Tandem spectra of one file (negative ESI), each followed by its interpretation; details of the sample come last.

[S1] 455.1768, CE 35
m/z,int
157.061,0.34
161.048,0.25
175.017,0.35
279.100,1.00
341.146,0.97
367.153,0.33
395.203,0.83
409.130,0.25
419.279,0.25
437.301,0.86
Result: Composition C18H31O13-; not identified further. A better scan would help confirm this. Some main peaks are unassigned, so the spectrum may be mixed. Observed at 29.2 min.

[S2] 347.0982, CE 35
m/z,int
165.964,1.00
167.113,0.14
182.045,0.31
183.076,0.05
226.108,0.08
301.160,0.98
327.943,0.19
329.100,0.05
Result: Composition C14H19O10-; not identified further. This ion alone may not settle the call. Some main peaks are unassigned, so the spectrum may be mixed. Observed at 29.3 min.

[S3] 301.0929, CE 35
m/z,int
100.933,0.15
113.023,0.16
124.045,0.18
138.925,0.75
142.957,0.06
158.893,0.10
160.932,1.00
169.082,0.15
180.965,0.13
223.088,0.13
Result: Composition C13H17O8-; not identified further. A better scan would help confirm this. Some main peaks are unassigned, so the spectrum may be mixed. Observed at 29.3 min.

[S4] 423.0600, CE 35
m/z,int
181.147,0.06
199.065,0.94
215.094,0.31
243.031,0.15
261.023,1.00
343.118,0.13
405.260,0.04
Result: Composition C15H19O12S-; not identified further. A better scan would help confirm this. Observed at 29.3 min.

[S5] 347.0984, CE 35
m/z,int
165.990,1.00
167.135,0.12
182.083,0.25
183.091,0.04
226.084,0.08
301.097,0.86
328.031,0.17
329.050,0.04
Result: Composition C14H19O10-; not identified further. This ion alone may not settle the call. Observed at 29.3 min.

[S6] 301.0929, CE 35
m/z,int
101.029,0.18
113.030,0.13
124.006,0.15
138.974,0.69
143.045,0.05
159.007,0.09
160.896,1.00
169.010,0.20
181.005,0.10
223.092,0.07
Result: Composition C13H17O8-; not identified further. A better scan would help confirm this. Some main peaks are unassigned, so the spectrum may be mixed. Observed at 29.3 min.

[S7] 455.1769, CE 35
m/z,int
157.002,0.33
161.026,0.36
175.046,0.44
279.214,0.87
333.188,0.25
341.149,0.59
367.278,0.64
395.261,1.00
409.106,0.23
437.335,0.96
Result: Best ion formula, uncertain: C18H31O13-. A better scan would help confirm this. Some main peaks are unassigned, so the spectrum may be mixed. Observed at 29.3 min.

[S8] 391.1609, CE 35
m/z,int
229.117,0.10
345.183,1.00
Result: Best ion formula, uncertain: C17H27O10-. A better scan would help confirm this. Some main peaks are unassigned, so the spectrum may be mixed. Observed at 29.3 min.

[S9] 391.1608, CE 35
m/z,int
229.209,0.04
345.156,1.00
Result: Best ion formula, uncertain: C17H27O10-. A better scan would help confirm this. Estimated probability 0.69. Observed at 29.3 min.

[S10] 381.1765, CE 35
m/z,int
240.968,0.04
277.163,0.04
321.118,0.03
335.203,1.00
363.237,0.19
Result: Best ion formula, uncertain: C16H29O10-. This ion alone may not settle the call. Some main peaks are unassigned, so the spectrum may be mixed. Observed at 29.4 min.

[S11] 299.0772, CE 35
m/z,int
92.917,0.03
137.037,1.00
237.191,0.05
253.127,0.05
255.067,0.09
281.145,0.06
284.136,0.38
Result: Composition C13H15O8-; not identified further. A better scan would help confirm this. Some main peaks are unassigned, so the spectrum may be mixed. Observed at 29.5 min.

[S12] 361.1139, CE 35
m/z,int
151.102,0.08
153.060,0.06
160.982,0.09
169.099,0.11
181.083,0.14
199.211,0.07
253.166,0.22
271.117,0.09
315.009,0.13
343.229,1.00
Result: Composition C15H21O10-; not identified further. A better scan would help confirm this. Some main peaks are unassigned, so the spectrum may be mixed. Observed at 29.5 min.

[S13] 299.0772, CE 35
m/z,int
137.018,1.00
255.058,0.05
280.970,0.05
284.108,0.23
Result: Composition C13H15O8-; not identified further. A better scan would help confirm this. Some main peaks are unassigned, so the spectrum may be mixed. Observed at 29.5 min.

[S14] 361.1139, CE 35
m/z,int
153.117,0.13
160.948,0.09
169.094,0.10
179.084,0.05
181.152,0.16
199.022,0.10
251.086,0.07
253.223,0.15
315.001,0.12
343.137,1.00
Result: Composition C15H21O10-; not identified further. A better scan would help confirm this. Some main peaks are unassigned, so the spectrum may be mixed. Observed at 29.5 min.

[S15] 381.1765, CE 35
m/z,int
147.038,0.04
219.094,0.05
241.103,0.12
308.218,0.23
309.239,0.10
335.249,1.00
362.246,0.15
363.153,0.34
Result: Best ion formula, uncertain: C16H29O10-. This ion alone may not settle the call. Some main peaks are unassigned, so the spectrum may be mixed. Observed at 29.5 min.

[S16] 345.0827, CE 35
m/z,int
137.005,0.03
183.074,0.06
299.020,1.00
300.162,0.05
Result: Best ion formula, uncertain: C14H17O10-. This ion alone may not settle the call. Some main peaks are unassigned, so the spectrum may be mixed. Observed at 29.6 min.

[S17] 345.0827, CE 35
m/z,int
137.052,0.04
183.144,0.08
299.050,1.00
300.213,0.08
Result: Best ion formula, uncertain: C14H17O10-. This ion alone may not settle the call. Some main peaks are unassigned, so the spectrum may be mixed. Observed at 29.6 min.

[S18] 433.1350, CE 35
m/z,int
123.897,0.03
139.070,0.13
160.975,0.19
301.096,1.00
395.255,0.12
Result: Best ion formula, uncertain: C18H25O12-. Observed at 29.6 min.

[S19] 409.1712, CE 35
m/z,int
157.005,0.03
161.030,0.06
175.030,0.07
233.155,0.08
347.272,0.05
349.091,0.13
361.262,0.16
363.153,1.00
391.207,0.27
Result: Best ion formula, uncertain: C17H29O11-. A better scan would help confirm this. Some main peaks are unassigned, so the spectrum may be mixed. The spectrum may be mixed. Observed at 29.7 min.

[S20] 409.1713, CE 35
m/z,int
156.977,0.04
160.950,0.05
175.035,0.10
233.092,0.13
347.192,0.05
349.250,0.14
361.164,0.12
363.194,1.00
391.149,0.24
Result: Best ion formula, uncertain: C17H29O11-. A better scan would help confirm this. Some main peaks are unassigned, so the spectrum may be mixed. The spectrum may be mixed. Observed at 29.7 min.

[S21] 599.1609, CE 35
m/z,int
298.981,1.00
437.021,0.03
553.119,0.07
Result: Best ion formula, uncertain: C26H31O16-. A better scan would help confirm this. Observed at 29.7 min.

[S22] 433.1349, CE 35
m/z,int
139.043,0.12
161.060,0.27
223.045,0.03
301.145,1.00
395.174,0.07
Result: Composition C18H25O12-; not identified further. A better scan would help confirm this. Some main peaks are unassigned, so the spectrum may be mixed. Observed at 29.7 min.

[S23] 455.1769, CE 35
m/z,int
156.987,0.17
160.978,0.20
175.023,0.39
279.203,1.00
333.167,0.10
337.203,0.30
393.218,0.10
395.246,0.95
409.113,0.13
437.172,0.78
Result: Best ion formula, uncertain: C18H31O13-. This ion alone may not settle the call. Some main peaks are unassigned, so the spectrum may be mixed. Observed at 29.7 min.

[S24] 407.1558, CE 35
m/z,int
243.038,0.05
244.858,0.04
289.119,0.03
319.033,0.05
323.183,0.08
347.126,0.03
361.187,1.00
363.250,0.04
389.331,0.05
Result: Best ion formula, uncertain: C17H27O11-. A better scan would help confirm this. Some main peaks are unassigned, so the spectrum may be mixed. Observed at 29.8 min.

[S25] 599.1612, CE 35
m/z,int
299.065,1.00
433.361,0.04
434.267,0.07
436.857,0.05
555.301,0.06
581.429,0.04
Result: Best ion formula, uncertain: C26H31O16-. A better scan would help confirm this. Some main peaks are unassigned, so the spectrum may be mixed. Observed at 29.8 min.

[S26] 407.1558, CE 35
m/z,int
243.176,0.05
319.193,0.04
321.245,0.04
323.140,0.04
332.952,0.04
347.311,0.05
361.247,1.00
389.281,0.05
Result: Best ion formula, uncertain: C17H27O11-. A better scan would help confirm this. Some main peaks are unassigned, so the spectrum may be mixed. Observed at 29.8 min.

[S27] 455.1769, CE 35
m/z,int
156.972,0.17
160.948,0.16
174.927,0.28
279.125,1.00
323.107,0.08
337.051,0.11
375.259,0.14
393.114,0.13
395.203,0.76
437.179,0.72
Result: Best ion formula, uncertain: C18H31O13-. This ion alone may not settle the call. Some main peaks are unassigned, so the spectrum may be mixed. Observed at 29.8 min.

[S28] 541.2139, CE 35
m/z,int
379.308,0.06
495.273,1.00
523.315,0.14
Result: Best ion formula, uncertain: C22H37O15-. A better scan would help confirm this. Some main peaks are unassigned, so the spectrum may be mixed. Observed at 29.8 min.

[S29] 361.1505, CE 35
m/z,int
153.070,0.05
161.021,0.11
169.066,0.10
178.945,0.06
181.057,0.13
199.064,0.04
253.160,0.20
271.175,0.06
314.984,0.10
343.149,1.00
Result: Best ion formula, uncertain: C16H25O9-. This ion alone may not settle the call. Some main peaks are unassigned, so the spectrum may be mixed. The spectrum may be mixed. Observed at 29.8 min.

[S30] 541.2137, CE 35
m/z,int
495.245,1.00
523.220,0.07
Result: Best ion formula, uncertain: C22H37O15-. A better scan would help confirm this. Some main peaks are unassigned, so the spectrum may be mixed. Observed at 29.9 min.

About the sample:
Listed for the study as a whole: Petroselinum crispum, blank sample
MS platform: LTQ-FT (Thermo Fisher Scientific)
Run details: treatment: greenhouse grown, 34S labeled; tissue: shoot; cultivar: Paramount; organism: Petroselinum crispum
Data set: LC-MS analysis of parsley
